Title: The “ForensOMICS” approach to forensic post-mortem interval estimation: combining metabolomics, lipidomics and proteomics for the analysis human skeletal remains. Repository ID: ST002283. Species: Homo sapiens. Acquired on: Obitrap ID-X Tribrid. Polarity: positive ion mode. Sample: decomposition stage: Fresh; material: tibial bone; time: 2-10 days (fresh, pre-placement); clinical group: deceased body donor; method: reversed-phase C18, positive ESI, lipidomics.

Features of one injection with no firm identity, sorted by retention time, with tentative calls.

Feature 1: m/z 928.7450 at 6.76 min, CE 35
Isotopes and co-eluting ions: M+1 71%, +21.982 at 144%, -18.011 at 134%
95.0856 100 C7H11+
97.1012 31 C7H13+
105.0701 21 C8H9+
107.0856 36 C8H11+
109.1013 73 C8H13+
119.0859 38 C9H11+
121.1012 39
123.1168 38 C9H15+
125.0962 22 C8H13O+
133.1015 41 C10H13+
135.1169 31
137.0964 22 C9H13O+
139.1118 26 C9H15O+
155.1064 26 C9H15O2+
217.1961 22 C16H25+
227.1282 25 C12H19O4+
277.2173 33 C18H29O2+
313.2746 79 C19H37O3+
320.3077 21
453.3601 22 C30H47NO2+•
467.3749 80 C28H51O5+
479.3756 22
481.3897 46 C29H53O5+
491.3753 29 C30H51O5+
509.3835 36 C30H53O6+
547.4735 60 C35H63O4+
563.4673 36 C35H63O5+
569.3760 27
575.5056 42 C37H67O4+
591.4999 41 C37H67O5+
600.7753 25
603.4620 51 C37H63O6+
615.5027 26 C42H65NO2+•
621.4757 30 C40H63NO4+•
629.4799 30 C39H65O6+
668.2137 22
Call: Best ion formula, uncertain: C60H98NO6+. A better scan would help confirm this.

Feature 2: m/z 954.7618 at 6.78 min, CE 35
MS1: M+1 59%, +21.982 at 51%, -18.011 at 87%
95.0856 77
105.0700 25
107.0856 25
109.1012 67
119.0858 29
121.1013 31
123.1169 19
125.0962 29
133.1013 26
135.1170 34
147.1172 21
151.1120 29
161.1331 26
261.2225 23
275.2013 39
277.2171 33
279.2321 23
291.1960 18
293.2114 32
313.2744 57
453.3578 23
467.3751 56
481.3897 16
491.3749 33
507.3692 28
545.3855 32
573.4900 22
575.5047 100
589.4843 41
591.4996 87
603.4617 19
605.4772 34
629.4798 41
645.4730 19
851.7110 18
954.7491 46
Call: By mass alone: 161.1331 C12H17+, 151.1120 C10H15O+, 147.1172 C11H15+, 133.1013 C10H13+, 125.0962 C8H13O+, 123.1169 C9H15+, 119.0858 C9H11+, 109.1012 C8H13+, 107.0856 C8H11+, 105.0700 C8H9+, 95.0856 C7H11+.

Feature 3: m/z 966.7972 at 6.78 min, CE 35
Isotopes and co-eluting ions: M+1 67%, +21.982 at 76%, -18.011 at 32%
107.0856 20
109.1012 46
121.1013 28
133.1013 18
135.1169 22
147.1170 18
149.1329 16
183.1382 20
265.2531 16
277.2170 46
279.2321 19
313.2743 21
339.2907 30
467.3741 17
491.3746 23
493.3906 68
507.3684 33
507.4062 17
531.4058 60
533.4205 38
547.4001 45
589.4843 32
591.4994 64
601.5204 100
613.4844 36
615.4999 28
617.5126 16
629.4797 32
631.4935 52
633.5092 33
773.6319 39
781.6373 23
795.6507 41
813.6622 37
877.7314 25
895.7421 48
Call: By mass alone: 149.1329 C11H17+, 147.1170 C11H15+, 133.1013 C10H13+, 109.1012 C8H13+, 107.0856 C8H11+.

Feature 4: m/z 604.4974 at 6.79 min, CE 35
77.0057 7 C2H5OS+
85.1013 15 C6H13+
89.9173 6
97.1014 6 C7H13+
102.0388 6
105.0006 100 C3H5O2S+
111.1172 8 C8H15+
131.8413 7
207.1034 6
241.2169 8 C15H29O2+
263.1636 8 C16H23O3+
301.2187 8 C17H33O2S+
316.0695 6
345.2110 16
350.4061 7
362.9817 8
369.2201 6
373.2427 20
462.8136 6
559.4401 72 C32H63O5S+ loss of C2H7N
Call: Best ion formula, uncertain: C34H70NO5S+.
Candidates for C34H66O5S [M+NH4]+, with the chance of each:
CCCCCCCCCCCCCCOC(=O)CCS(=O)CCC(=O)OCCCCCCCCCCCCCC (in silico) (18%)
something else (82%)

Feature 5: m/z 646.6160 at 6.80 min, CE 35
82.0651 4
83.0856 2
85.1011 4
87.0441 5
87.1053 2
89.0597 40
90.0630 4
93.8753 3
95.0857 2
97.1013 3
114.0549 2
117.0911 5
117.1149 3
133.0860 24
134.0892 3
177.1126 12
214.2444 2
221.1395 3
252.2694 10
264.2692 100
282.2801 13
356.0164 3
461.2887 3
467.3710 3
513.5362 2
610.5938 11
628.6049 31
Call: Neutral losses: H2O to 628.6049. By mass alone: 133.0860 C6H13O3+, 89.0597 C4H9O2+, 87.0441 C4H7O2+. Often a marker: 133.0860 (polyethylene glycol unit), 89.0597 (polyethylene glycol unit); isomers are possible. The spectrum may be mixed.

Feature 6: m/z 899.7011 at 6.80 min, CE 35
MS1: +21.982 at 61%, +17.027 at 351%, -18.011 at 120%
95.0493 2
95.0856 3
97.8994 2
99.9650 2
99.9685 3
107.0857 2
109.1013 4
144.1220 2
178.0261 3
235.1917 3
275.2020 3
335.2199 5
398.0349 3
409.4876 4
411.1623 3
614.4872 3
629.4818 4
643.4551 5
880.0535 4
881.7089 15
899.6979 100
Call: By mass alone: 109.1013 C8H13+, 107.0857 C8H11+, 95.0856 C7H11+, 95.0493 C6H7O+.

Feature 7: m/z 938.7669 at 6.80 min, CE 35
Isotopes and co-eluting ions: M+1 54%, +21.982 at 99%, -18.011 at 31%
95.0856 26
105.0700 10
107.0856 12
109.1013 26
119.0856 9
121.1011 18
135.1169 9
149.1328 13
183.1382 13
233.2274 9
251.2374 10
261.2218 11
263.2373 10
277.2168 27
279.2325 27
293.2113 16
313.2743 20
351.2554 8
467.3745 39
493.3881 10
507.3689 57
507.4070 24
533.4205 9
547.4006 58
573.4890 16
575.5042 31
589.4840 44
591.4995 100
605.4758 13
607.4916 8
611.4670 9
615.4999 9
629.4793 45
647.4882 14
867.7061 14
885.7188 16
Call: By mass alone: 149.1328 C11H17+, 119.0856 C9H11+, 109.1013 C8H13+, 107.0856 C8H11+, 105.0700 C8H9+, 95.0856 C7H11+.

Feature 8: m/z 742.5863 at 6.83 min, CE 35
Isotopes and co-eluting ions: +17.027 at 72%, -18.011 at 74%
83.0855 12 C6H11+
93.0700 14 C7H9+
95.0856 53 C7H11+
97.1011 15 C7H13+
102.8475 14
109.1012 23 C8H13+
109.1310 13
116.9553 16
123.0805 25 C8H11O+
123.1171 17 C9H15+
135.1169 22
137.1775 16
146.9818 15
168.1918 17
184.0736 25 C9H12O4+•
226.2346 21
298.9521 21
311.2955 53 C20H39O2+
313.2743 82 C19H37O3+
317.6921 21
380.3994 22
384.3377 33 C27H44O+•
427.3066 100 C24H43O6+
451.3099 46
469.3179 45 C26H45O7+
495.4417 23 C31H59O4+
497.3517 48
504.2250 25
521.4589 86 C33H61O4+
525.3815 22
575.5046 54 C37H67O4+
593.5178 39 C40H67NO2+•
698.0255 20
Call: Ion C42H80NO9+, likely [M+H]+ of C42H79NO9; structure open. A better scan would help confirm this.

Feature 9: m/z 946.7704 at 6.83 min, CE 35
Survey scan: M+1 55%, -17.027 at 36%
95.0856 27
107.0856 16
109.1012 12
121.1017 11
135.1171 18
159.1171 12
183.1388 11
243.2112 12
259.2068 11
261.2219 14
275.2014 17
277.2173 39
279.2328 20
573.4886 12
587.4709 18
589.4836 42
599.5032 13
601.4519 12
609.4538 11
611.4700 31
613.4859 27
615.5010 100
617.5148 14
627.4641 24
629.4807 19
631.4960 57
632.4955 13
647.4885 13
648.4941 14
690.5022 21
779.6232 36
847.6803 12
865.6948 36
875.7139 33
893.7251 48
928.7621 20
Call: By mass alone: 159.1171 C12H15+, 109.1012 C8H13+, 107.0856 C8H11+, 95.0856 C7H11+.

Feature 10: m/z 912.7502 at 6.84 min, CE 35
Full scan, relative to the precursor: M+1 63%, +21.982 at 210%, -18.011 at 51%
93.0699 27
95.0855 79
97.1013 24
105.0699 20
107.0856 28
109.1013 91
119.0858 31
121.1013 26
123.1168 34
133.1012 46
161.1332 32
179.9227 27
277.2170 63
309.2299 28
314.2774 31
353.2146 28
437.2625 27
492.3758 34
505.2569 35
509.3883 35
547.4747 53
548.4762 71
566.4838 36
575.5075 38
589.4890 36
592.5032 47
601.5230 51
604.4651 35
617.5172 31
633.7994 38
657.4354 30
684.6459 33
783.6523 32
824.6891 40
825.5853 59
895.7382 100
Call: By mass alone: 161.1332 C12H17+, 133.1012 C10H13+, 123.1168 C9H15+, 119.0858 C9H11+, 109.1013 C8H13+, 107.0856 C8H11+, 105.0699 C8H9+, 97.1013 C7H13+, 95.0855 C7H11+, 93.0699 C7H9+.

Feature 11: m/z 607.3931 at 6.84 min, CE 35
80.0547 4
85.1013 4 C6H13+
87.0442 10
89.0598 52
133.0861 33
144.8967 4
155.1898 4
177.1127 16
221.1390 7
242.7830 4
327.0789 55 C18H16O4P+
383.1427 39 C22H24O4P+
439.2048 59 C26H32O4P+
495.2676 100 C30H40O4P+
539.4268 4
551.3304 73 C34H48O4P+ loss of C4H8
607.3930 30 C38H56O4P+ precursor
Call: Best ion formula, uncertain: C38H56O4P+. The spectrum may be mixed.

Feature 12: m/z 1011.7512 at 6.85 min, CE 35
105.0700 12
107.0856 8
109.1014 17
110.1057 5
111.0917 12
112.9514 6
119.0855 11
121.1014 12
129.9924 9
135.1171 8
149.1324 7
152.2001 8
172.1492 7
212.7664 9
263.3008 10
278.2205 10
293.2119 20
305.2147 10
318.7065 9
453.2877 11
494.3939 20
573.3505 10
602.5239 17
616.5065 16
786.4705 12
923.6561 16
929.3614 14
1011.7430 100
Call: By mass alone: 149.1324 C11H17+, 119.0855 C9H11+, 111.0917 C6H11N2+, 109.1014 C8H13+, 107.0856 C8H11+, 105.0700 C8H9+. The spectrum may be mixed.

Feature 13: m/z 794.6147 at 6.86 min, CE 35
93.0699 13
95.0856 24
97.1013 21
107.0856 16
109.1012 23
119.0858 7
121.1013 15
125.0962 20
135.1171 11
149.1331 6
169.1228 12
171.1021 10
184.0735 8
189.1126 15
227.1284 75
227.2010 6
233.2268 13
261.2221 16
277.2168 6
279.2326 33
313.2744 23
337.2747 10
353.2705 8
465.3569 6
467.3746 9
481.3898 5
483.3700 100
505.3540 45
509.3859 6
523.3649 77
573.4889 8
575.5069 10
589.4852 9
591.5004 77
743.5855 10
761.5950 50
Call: By mass alone: 171.1021 C9H15O3+, 169.1228 C10H17O2+, 149.1331 C11H17+, 125.0962 C8H13O+, 119.0858 C9H11+, 109.1012 C8H13+, 107.0856 C8H11+, 97.1013 C7H13+, 95.0856 C7H11+, 93.0699 C7H9+. The spectrum may be mixed.

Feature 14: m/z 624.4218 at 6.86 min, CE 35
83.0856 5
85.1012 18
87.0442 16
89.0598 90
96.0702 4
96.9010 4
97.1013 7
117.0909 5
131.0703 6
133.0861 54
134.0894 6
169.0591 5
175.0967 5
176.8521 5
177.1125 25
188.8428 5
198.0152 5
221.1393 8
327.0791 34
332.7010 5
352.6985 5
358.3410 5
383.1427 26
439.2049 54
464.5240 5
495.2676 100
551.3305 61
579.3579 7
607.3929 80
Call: Tentative formulas, best first: C31H59N3NaO8+ (score 0.18, explains 92%). Neutral losses: NH3 to 607.3929. By mass alone: 133.0861 C6H13O3+, 131.0703 C6H11O3+, 117.0909 C6H13O2+, 97.1013 C7H13+, 89.0598 C4H9O2+, 87.0442 C4H7O2+, 85.1012 C6H13+, 83.0856 C6H11+. Often a marker: 133.0861 (polyethylene glycol unit), 89.0598 (polyethylene glycol unit); isomers are possible.

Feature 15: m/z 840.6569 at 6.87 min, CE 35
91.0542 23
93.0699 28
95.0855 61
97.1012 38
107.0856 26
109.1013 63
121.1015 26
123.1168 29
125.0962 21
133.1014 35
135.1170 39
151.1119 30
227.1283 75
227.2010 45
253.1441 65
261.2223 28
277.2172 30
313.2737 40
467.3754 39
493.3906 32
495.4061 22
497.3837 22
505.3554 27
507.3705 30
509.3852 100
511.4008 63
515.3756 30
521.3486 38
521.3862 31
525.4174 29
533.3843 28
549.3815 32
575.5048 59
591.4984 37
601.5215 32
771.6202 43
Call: By mass alone: 151.1119 C10H15O+, 133.1014 C10H13+, 125.0962 C8H13O+, 123.1168 C9H15+, 109.1013 C8H13+, 107.0856 C8H11+, 97.1012 C7H13+, 95.0855 C7H11+, 93.0699 C7H9+, 91.0542 C7H7+. Often a marker: 91.0542 (benzyl or tropylium); isomers are possible. The spectrum may be mixed.
